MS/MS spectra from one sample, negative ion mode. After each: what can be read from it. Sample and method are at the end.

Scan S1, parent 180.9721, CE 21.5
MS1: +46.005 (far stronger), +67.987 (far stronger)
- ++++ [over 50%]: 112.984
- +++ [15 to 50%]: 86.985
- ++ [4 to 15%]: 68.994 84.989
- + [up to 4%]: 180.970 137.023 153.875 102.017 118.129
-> Likely inorganic or metal-containing ion. RT = 35.6 min

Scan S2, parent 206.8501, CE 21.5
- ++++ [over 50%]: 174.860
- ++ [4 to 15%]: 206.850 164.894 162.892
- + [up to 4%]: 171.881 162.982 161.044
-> Likely inorganic or metal-containing ion. RT = 35.5 min

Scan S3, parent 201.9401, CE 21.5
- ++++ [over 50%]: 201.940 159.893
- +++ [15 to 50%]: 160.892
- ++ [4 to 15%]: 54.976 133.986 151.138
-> Likely inorganic or metal-containing ion. RT = 35.5 min

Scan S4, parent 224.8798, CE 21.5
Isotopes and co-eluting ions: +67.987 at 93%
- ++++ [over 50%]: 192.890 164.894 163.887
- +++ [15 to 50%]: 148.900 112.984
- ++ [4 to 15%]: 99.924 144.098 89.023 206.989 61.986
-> Likely inorganic or metal-containing ion. RT = 35.5 min

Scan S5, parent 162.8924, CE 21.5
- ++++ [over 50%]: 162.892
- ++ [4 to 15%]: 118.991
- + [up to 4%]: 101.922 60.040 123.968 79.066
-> Likely inorganic or metal-containing ion. A better scan would help confirm this. RT = 35.6 min

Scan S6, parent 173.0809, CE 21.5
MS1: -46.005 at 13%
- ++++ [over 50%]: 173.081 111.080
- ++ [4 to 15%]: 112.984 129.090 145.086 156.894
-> Losses from the precursor: CO to 145.086, CO2 to 129.090. RT = 35.6 min

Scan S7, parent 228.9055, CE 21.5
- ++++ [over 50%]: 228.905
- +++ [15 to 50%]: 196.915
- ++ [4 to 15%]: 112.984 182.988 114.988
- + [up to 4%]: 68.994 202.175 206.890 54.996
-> Likely inorganic or metal-containing ion. RT = 35.6 min

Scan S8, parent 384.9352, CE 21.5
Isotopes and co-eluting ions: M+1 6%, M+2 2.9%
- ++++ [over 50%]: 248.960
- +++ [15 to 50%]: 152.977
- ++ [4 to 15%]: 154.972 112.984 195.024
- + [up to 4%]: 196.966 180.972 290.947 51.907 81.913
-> Likely inorganic or metal-containing ion. RT = 35.6 min

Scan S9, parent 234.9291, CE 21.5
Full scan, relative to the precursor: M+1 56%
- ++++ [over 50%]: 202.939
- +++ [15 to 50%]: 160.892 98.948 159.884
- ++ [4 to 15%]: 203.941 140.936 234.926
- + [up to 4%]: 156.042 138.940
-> Likely inorganic or metal-containing ion. RT = 35.5 min

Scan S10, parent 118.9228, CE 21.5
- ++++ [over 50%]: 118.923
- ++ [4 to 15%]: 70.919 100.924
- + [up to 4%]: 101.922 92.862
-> Likely inorganic or metal-containing ion. The spectrum may be mixed. RT = 35.5 min

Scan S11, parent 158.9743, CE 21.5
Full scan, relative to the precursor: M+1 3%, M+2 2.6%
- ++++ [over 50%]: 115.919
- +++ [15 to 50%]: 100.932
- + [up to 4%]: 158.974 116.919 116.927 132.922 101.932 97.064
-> Likely inorganic or metal-containing ion. RT = 35.6 min

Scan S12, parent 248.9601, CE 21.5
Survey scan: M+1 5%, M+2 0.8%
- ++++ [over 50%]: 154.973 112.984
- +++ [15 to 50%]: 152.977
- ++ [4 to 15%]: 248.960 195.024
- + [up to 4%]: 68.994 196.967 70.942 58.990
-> Likely inorganic or metal-containing ion. RT = 35.6 min

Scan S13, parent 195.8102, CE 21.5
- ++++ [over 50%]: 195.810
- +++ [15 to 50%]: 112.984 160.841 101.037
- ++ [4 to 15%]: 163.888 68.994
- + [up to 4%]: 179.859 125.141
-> Likely inorganic or metal-containing ion. RT = 35.6 min

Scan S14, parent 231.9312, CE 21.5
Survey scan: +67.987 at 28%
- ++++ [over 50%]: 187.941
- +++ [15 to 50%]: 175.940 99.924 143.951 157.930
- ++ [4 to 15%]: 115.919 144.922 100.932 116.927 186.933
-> Likely inorganic or metal-containing ion. RT = 35.5 min

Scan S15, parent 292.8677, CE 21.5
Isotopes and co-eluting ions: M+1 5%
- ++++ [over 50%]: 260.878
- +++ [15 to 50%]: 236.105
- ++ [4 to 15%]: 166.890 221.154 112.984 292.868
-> Likely inorganic or metal-containing ion. RT = 35.5 min

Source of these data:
Sample origin: Solanum lycopersicum
Mass spectrometer: Thermo Q Exactive Plus Orbitrap
Study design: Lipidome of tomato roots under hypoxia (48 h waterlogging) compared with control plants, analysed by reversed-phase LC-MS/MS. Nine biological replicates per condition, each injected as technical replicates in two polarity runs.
Material: roots
Extract: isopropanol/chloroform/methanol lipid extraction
Strain: Moneymaker
Treatment: control (no waterlogging)
Method: C30 reversed phase, negative mode
Data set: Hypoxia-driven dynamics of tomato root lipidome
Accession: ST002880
